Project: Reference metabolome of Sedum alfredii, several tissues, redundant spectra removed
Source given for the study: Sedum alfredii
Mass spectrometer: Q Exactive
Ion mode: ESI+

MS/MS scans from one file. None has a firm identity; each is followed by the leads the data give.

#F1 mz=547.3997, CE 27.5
(547.399 1.00) [precursor] (529.389 0.86) [C33H53O5+ loss of H2O] (337.274 0.58) [C21H37O3+] (267.159 0.63) [C15H23O4+] (109.102 0.32) [C8H13+] (107.086 0.33) [C8H11+] (105.070 0.39) [C8H9+] (95.086 0.67) [C7H11+] (95.050 0.38) [C6H7O+] (93.070 0.50) [C7H9+] (91.055 0.42) [C7H7+] (83.086 0.40) [C6H11+] (81.071 0.97) [C6H9+] (81.034 0.73) [C5H5O+] (79.055 0.49) [C6H7+] (69.071 0.41) [C5H9+] (67.055 0.96) [C5H7+] (55.055 0.48) [C4H7+]
Call: Best ion formula, uncertain: C33H55O6+. Confidence 0.85.

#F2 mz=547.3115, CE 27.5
(221.190 0.29) [C15H25O+] (203.179 0.22) [C15H23+] (143.107 0.67) [C8H15O2+] (135.117 0.55) [C10H15+] (133.101 0.22) [C10H13+] (129.055 0.26) [C6H9O3+] (125.096 0.22) [C8H13O+] (123.117 0.22) [C9H15+] (121.102 0.20) [C9H13+] (119.086 0.25) [C9H11+] (109.102 0.21) [C8H13+] (107.086 0.50) [C8H11+] (105.070 0.20) [C8H9+] (95.086 0.26) [C7H11+] (93.071 0.33) [C7H9+] (85.029 1.00) [C4H5O2+] (81.071 0.45) [C6H9+] (71.050 0.77) [C4H7O+]
Call: Ion C27H47O11+, likely [M+H]+ of C27H46O11; structure open. Confidence 0.71.

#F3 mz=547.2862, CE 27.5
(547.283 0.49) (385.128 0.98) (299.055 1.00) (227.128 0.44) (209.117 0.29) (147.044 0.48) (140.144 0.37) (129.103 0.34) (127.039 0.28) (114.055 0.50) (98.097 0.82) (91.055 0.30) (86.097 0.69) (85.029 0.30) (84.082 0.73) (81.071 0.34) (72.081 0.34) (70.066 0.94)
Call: Fragments with one fitting formula: 140.144 C9H18N+, 129.103 C6H13N2O+, 127.039 C6H7O3+, 114.055 C5H8NO2+, 98.097 C6H12N+, 91.055 C7H7+, 86.097 C5H12N+, 85.029 C4H5O2+, 84.082 C5H10N+, 81.071 C6H9+, 72.081 C4H10N+. Commonly read as 91.055 (benzyl or tropylium), 86.097 (leucine or isoleucine immonium), 84.082 (lysine or pipecolate immonium), though other structures fit. No formula scored well. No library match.

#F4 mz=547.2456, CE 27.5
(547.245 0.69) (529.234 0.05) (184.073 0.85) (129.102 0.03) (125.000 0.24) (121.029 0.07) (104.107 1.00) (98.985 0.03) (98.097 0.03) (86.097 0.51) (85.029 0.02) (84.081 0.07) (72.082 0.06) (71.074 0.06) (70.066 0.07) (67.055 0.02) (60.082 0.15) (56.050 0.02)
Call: Fragments with one fitting formula: 104.107 C5H14NO+, 86.097 C5H12N+, 84.081 C5H10N+. Commonly read as 104.107 (choline), though other structures fit. No formula scored well. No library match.

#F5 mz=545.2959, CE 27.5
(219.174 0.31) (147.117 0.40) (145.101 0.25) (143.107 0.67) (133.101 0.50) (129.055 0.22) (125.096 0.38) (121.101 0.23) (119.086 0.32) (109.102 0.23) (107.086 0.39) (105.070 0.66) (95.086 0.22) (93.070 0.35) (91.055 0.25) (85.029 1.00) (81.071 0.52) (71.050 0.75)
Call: Fragments with one fitting formula: 147.117 C11H15+, 145.101 C11H13+, 143.107 C8H15O2+, 133.101 C10H13+, 129.055 C6H9O3+, 125.096 C8H13O+, 121.101 C9H13+, 119.086 C9H11+, 109.102 C8H13+, 107.086 C8H11+, 105.070 C8H9+, 95.086 C7H11+, 93.070 C7H9+, 91.055 C7H7+, 85.029 C4H5O2+, 81.071 C6H9+. Commonly read as 91.055 (benzyl or tropylium), though other structures fit. No formula scored well. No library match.

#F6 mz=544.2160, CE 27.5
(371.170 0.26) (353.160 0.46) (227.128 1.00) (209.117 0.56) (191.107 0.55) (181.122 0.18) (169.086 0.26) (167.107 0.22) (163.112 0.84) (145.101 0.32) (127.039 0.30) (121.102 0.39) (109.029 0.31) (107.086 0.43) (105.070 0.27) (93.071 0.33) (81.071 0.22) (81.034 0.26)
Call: Fragments with one fitting formula: 163.112 C11H15O+, 145.101 C11H13+, 127.039 C6H7O3+, 121.102 C9H13+, 109.029 C6H5O2+, 107.086 C8H11+, 105.070 C8H9+, 93.071 C7H9+, 81.071 C6H9+, 81.034 C5H5O+. No formula scored well. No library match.

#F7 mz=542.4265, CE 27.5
(542.427 0.04) [precursor] (525.400 0.16) [C27H57O9+ loss of NH3] (371.227 0.08) (287.259 0.08) [C17H35O3+] (243.232 0.11) [C15H31O2+] (221.138 0.06) [C10H21O5+] (199.206 0.04) [C13H27O+] (177.112 0.20) [C8H17O4+] (155.179 0.04) [C11H23+] (133.086 0.48) [C6H13O3+] (117.091 0.05) [C6H13O2+] (99.118 0.04) [C7H15+] (89.060 1.00) [C4H9O2+] (87.045 0.05) [C4H7O2+] (85.102 0.22) [C6H13+] (73.066 0.08) [C4H9O+] (71.086 0.24) [C5H11+] (57.071 0.35) [C4H9+]
Call: Tentatively CCCCCCCCCCCOCCOCCOCCOCCOCCOCCOCCOCCO or a related isomer (C27H56O9, [M+NH4]+). Confidence 0.59.
Ranked candidates for C27H56O9 [M+NH4]+: CCCCCCCCCCCOCCOCCOCCOCCOCCOCCOCCOCCO 0.59; other 0.41

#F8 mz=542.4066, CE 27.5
(507.369 0.85) [C30H51O6+ loss of H2O + NH3] (337.274 0.99) [C21H37O3+] (245.139 1.00) [C12H21O5+] (227.128 0.99) [C12H19O4+] (189.112 0.48) [C9H17O4+] (125.096 0.60) [C8H13O+] (109.102 0.14) [C8H13+] (107.086 0.29) [C8H11+] (97.102 0.70) [C7H13+] (95.086 0.36) [C7H11+] (93.071 0.20) [C7H9+] (83.086 0.40) [C6H11+] (81.071 0.55) [C6H9+] (79.055 0.29) [C6H7+] (69.071 0.29) [C5H9+] (67.055 0.55) [C5H7+] (57.071 0.14) [C4H9+] (55.055 0.54) [C4H7+]
Call: Best ion formula, uncertain: C30H56NO7+.

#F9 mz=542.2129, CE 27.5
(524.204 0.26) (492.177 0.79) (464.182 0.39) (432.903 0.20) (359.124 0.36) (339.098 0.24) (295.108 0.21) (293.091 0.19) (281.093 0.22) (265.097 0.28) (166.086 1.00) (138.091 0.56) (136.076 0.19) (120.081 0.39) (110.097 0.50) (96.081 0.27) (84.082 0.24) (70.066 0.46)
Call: Mass differences fit H2O to 524.204. Fragments with one fitting formula: 138.091 C8H12NO+, 136.076 C8H10NO+, 120.081 C8H10N+, 110.097 C7H12N+, 96.081 C6H10N+, 84.082 C5H10N+. Commonly read as 136.076 (tyrosine immonium), 120.081 (phenylalanine immonium), 84.082 (lysine or pipecolate immonium), though other structures fit. Ranked ion formulas (unconfirmed): C27H32N3O9+, score 0.37. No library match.

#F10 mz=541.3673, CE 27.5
(523.357 0.42) [C29H51N2O4S+ loss of H2O] (411.304 1.00) [C23H43N2O2S+] (334.274 0.30) [C21H36NO2+] (312.298 0.13) (311.294 0.16) (256.264 0.21) [C16H34NO+] (149.074 0.52) [C5H13N2OS+] (132.048 0.22) [C5H10NOS+] (131.064 0.14) [C5H11N2S+] (102.092 0.11) [C5H12NO+] (102.038 0.34) [C4H8NS+] (95.086 0.20) [C7H11+] (88.076 0.14) [C4H10NO+] (81.071 0.26) [C6H9+] (78.038 0.18) [C2H8NS+] (72.045 0.25) [C3H6NO+] (67.055 0.25) [C5H7+] (57.071 0.15) [C4H9+]
Call: Ion C29H53N2O5S+, likely [M+H]+ of C29H52N2O5S; structure open. Confidence 0.88.
Ranked candidates for C29H52N2O5S [M+H]+: CCCCCC=CCC=CCCCCCCCC(=O)SCCNC(=O)CCNC(=O)C(O)C(C)(C)CO (in silico) 0.21; other 0.79

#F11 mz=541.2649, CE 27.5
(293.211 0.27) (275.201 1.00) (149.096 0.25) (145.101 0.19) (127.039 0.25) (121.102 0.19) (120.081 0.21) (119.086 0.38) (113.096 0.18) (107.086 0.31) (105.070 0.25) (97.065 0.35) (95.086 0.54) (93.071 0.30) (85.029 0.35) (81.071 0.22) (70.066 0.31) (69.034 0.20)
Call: Fragments with one fitting formula: 149.096 C10H13O+, 145.101 C11H13+, 127.039 C6H7O3+, 121.102 C9H13+, 120.081 C8H10N+, 119.086 C9H11+, 113.096 C7H13O+, 107.086 C8H11+, 105.070 C8H9+, 97.065 C6H9O+, 95.086 C7H11+, 93.071 C7H9+, 85.029 C4H5O2+. Commonly read as 120.081 (phenylalanine immonium), though other structures fit. No formula scored well. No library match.

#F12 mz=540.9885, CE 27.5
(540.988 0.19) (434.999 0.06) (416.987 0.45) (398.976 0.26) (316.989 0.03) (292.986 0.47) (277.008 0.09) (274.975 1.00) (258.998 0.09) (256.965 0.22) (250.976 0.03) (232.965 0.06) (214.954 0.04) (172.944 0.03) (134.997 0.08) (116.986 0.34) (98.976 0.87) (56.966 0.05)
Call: Likely inorganic or metal-containing ion. Confidence 0.80.

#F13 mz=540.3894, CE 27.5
(505.352 1.00) (351.254 0.20) [C21H35O4+] (311.294 0.48) (277.217 0.31) [C18H29O2+] (256.263 0.34) [C16H34NO+] (229.143 0.47) [C12H21O4+] (179.143 0.39) [C12H19O+] (109.102 0.50) [C8H13+] (107.086 0.22) [C8H11+] (102.092 0.24) (95.086 0.36) [C7H11+] (93.070 0.31) [C7H9+] (88.076 0.21) (81.071 0.42) [C6H9+] (79.055 0.28) [C6H7+] (71.086 0.32) [C5H11+] (67.055 0.78) [C5H7+] (57.071 0.34) [C4H9+]
Call: Best ion formula, uncertain: C30H54NO7+. Confidence 0.78.

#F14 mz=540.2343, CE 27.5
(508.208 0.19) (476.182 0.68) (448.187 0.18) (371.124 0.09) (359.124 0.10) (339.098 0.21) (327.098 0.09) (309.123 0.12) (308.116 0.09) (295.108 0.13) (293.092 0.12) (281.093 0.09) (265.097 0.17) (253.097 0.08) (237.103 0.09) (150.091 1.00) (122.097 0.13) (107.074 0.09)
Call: Mass differences fit CH4O to 508.208. Fragments with one fitting formula: 150.091 C9H12NO+, 122.097 C8H12N+. Ranked ion formulas (unconfirmed): C28H34N3O8+, score 0.43. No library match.

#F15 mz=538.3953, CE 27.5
(359.316 0.19) [C21H43O4+] (341.305 1.00) [C21H41O3+] (285.279 0.03) (267.268 0.29) [C18H35O+] (123.117 0.07) [C9H15+] (111.117 0.05) [C8H15+] (109.102 0.12) [C8H13+] (97.102 0.11) [C7H13+] (95.086 0.27) [C7H11+] (85.102 0.16) [C6H13+] (83.086 0.09) [C6H11+] (81.071 0.13) [C6H9+] (71.086 0.31) [C5H11+] (69.071 0.08) [C5H9+] (67.055 0.11) [C5H7+] (61.029 0.03) (57.071 0.40) [C4H9+] (55.055 0.10) [C4H7+]
Call: Probably MGMG 18:0, C27H52O9, as [M+NH4]+. Confidence 0.83.
